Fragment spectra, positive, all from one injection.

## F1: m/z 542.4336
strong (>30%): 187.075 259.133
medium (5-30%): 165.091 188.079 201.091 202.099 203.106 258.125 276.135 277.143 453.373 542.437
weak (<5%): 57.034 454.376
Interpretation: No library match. No formula scored well. Eluted at 573 s.

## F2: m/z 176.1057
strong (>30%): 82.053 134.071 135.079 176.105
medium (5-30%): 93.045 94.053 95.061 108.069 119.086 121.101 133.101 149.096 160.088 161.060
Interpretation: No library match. No formula scored well. Small ions: 149.096 C10H13O+, 134.071 C7H8N3+, 119.086 C9H11+. Eluted at 575 s.

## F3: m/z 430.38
strong (>30%): 165.091
medium (5-30%): 57.071 71.086 85.102 95.086 149.096 163.112 164.083 166.094 177.091 191.106 205.122
weak (<5%): 175.112 219.138
Interpretation: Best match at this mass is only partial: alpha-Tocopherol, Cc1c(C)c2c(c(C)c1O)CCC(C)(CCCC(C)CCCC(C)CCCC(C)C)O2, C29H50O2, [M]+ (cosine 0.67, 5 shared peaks). No formula scored well. Small ions: 163.112 C11H15O+, 149.096 C10H13O+, 95.086 C7H11+, 85.102 C6H13+, 71.086 C5H11+, 57.071 C4H9+. Eluted at 582 s.

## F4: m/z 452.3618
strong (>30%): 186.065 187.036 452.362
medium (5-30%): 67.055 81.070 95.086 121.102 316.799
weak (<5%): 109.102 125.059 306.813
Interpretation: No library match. No formula scored well. Small ions: 125.059 C7H9O2+, 109.102 C8H13+, 95.086 C7H11+, 81.070 C6H9+. Eluted at 576 s.

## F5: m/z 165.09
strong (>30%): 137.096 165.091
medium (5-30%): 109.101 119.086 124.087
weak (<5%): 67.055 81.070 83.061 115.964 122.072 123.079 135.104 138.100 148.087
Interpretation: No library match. No formula scored well. Small ions: 148.087 C8H10N3+, 137.096 C9H13O+, 124.087 C6H10N3+, 119.086 C9H11+, 109.101 C8H13+, 81.070 C6H9+, 67.055 C5H7+. Eluted at 573 s.

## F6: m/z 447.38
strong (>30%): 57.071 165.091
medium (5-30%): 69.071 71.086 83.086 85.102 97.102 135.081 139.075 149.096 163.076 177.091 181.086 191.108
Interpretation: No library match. No formula scored well. Small ions: 149.096 C10H13O+, 135.081 C9H11O+, 97.102 C7H13+, 85.102 C6H13+, 83.086 C6H11+, 71.086 C5H11+, 69.071 C5H9+. Eluted at 579 s.

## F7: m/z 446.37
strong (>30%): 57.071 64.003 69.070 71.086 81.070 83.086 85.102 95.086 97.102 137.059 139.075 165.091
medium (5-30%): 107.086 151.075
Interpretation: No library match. No formula scored well. Small ions: 107.086 C8H11+, 97.102 C7H13+, 95.086 C7H11+, 85.102 C6H13+, 83.086 C6H11+, 81.070 C6H9+, 71.086 C5H11+, 69.070 C5H9+, 57.071 C4H9+. Eluted at 583 s.

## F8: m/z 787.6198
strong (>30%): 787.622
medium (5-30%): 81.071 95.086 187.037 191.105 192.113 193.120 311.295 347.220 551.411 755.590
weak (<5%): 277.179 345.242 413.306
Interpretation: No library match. No formula scored well. Small ions: 95.086 C7H11+, 81.071 C6H9+. Eluted at 582 s.

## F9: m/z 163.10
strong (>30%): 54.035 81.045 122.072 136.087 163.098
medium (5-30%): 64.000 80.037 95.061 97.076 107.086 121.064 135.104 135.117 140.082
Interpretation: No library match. No formula scored well. Small ions: 122.072 C6H8N3+, 107.086 C8H11+, 95.061 C5H7N2+, 81.045 C4H5N2+. Eluted at 582 s.

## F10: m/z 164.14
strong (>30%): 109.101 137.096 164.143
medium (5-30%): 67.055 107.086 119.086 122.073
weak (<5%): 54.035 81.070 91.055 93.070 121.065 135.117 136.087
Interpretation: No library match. No formula scored well. Eluted at 577 s.

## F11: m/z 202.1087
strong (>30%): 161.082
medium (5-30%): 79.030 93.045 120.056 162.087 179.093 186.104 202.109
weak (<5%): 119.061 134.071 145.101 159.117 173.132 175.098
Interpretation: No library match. No formula scored well. Small ions: 161.082 C8H9N4+, 120.056 C6H6N3+, 93.045 C5H5N2+, 79.030 C4H3N2+. Eluted at 575 s.

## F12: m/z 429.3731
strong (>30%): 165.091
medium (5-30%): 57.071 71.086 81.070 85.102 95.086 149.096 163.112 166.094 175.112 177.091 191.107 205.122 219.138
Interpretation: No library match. No formula scored well. Small ions: 163.112 C11H15O+, 149.096 C10H13O+, 95.086 C7H11+, 85.102 C6H13+, 81.070 C6H9+, 71.086 C5H11+. Eluted at 578 s.

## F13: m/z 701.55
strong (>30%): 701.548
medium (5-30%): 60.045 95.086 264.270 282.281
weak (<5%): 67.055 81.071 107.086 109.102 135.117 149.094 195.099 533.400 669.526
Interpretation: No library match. No formula scored well. Small ions: 109.102 C8H13+, 107.086 C8H11+, 95.086 C7H11+, 81.071 C6H9+, 67.055 C5H7+. Eluted at 583 s.

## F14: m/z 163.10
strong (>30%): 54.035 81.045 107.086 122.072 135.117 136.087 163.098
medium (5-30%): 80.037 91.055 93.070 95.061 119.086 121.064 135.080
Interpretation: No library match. No formula scored well. Small ions: 136.087 C7H10N3+, 135.080 C9H11O+, 122.072 C6H8N3+, 119.086 C9H11+, 107.086 C8H11+, 95.061 C5H7N2+, 93.070 C7H9+, 91.055 C7H7+, 81.045 C4H5N2+. Eluted at 579 s.

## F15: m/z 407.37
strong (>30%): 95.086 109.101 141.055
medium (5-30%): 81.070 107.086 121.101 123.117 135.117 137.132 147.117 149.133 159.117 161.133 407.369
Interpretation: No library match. No formula scored well. Small ions: 161.133 C12H17+, 159.117 C12H15+, 149.133 C11H17+, 147.117 C11H15+, 141.055 C7H9O3+, 137.132 C10H17+, 123.117 C9H15+, 109.101 C8H13+, 107.086 C8H11+, 95.086 C7H11+, 81.070 C6H9+. Eluted at 584 s.

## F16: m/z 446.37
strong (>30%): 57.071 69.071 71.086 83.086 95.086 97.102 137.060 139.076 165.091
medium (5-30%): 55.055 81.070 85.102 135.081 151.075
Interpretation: Ion formula probably C29H49O3+. The selected precursor is its M+1 isotope peak. Eluted at 580 s.

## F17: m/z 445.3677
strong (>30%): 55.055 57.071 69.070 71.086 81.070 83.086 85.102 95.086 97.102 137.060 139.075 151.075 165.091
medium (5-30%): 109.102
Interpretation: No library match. No formula scored well. Small ions: 109.102 C8H13+, 97.102 C7H13+, 95.086 C7H11+, 85.102 C6H13+, 83.086 C6H11+, 81.070 C6H9+, 71.086 C5H11+, 69.070 C5H9+, 55.055 C4H7+. Eluted at 581 s.

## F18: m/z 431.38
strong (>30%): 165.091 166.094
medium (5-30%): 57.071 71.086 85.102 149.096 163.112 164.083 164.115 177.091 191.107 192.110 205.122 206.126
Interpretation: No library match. No formula scored well. Small ions: 163.112 C11H15O+, 149.096 C10H13O+, 85.102 C6H13+, 71.086 C5H11+. Eluted at 579 s.

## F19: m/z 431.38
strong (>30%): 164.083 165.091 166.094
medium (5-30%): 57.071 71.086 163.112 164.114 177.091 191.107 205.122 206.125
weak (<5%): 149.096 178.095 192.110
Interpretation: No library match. No formula scored well. Small ions: 163.112 C11H15O+, 71.086 C5H11+, 57.071 C4H9+. Eluted at 582 s.

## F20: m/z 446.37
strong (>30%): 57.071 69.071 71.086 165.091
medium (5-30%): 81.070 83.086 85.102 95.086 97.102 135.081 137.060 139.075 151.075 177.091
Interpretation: Ion formula probably C29H49O3+. The selected precursor is its M+1 isotope peak. Eluted at 576 s.

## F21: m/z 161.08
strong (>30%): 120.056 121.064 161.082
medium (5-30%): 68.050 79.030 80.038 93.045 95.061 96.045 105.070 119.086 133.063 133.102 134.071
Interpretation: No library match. No formula scored well. Small ions: 96.045 C5H6NO+, 95.061 C5H7N2+, 93.045 C5H5N2+, 79.030 C4H3N2+, 68.050 C4H6N+. Eluted at 583 s.

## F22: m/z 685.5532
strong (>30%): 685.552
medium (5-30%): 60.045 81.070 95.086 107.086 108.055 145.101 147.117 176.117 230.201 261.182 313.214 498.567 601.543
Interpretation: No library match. No formula scored well. Small ions: 147.117 C11H15+, 145.101 C11H13+, 107.086 C8H11+, 95.086 C7H11+, 81.070 C6H9+, 60.045 C2H6NO+. Eluted at 581 s.

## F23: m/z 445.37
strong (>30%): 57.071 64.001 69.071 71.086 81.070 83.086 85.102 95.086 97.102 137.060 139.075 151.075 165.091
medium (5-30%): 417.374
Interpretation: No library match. No formula scored well. Small ions: 97.102 C7H13+, 95.086 C7H11+, 85.102 C6H13+, 83.086 C6H11+, 81.070 C6H9+, 71.086 C5H11+, 69.071 C5H9+. Eluted at 578 s.

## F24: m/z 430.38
strong (>30%): 165.091
medium (5-30%): 57.071 71.086 81.070 85.102 95.086 149.096 163.112 166.094 175.112 177.091 191.107 205.122 219.138
Interpretation: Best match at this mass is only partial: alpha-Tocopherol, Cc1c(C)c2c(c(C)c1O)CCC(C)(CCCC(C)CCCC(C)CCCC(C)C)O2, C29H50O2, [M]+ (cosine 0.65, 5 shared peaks). No formula scored well. Small ions: 163.112 C11H15O+, 149.096 C10H13O+, 95.086 C7H11+, 85.102 C6H13+, 81.070 C6H9+, 71.086 C5H11+. Eluted at 576 s.

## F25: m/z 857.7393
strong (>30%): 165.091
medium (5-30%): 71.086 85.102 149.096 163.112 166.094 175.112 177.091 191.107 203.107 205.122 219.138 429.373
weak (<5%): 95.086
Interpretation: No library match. No formula scored well. Small ions: 163.112 C11H15O+, 149.096 C10H13O+, 85.102 C6H13+, 71.086 C5H11+. Eluted at 575 s.

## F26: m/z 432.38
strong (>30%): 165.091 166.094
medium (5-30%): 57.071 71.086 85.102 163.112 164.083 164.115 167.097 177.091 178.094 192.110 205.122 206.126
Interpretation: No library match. No formula scored well. Small ions: 163.112 C11H15O+, 85.102 C6H13+, 71.086 C5H11+. Eluted at 577 s.

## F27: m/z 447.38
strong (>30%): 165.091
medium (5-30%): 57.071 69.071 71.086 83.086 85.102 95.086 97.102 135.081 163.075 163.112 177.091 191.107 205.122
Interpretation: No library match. No formula scored well. Small ions: 163.112 C11H15O+, 135.081 C9H11O+, 97.102 C7H13+, 95.086 C7H11+, 85.102 C6H13+, 83.086 C6H11+, 71.086 C5H11+, 69.071 C5H9+. Eluted at 576 s.

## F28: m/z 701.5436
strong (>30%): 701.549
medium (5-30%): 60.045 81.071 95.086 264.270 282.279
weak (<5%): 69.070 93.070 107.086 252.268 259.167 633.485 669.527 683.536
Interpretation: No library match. No formula scored well. Small ions: 107.086 C8H11+, 95.086 C7H11+, 93.070 C7H9+, 81.071 C6H9+, 69.070 C5H9+. Eluted at 580 s.

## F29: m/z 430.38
strong (>30%): 165.091
medium (5-30%): 57.071 71.086 85.102 95.086 149.096 163.112 164.083 166.094 175.112 177.091 191.107 205.122 219.138
Interpretation: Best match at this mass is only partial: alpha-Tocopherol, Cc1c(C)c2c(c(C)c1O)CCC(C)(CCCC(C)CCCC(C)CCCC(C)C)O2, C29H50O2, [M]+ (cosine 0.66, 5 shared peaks). No formula scored well. Small ions: 163.112 C11H15O+, 149.096 C10H13O+, 95.086 C7H11+, 85.102 C6H13+, 71.086 C5H11+. Eluted at 579 s.

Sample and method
Organism or sample type: Euphorbiaceae
MS platform: Q-Exactive Plus
Preparation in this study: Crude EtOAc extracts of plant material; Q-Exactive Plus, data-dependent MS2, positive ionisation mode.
Material: plant crude extract
Extract: ethyl acetate
Method: Q-Exactive Plus, ddMS2, positive mode
Setting: New Caledonia
Project: New Caledonian Euphorbiaceae part1
Accession: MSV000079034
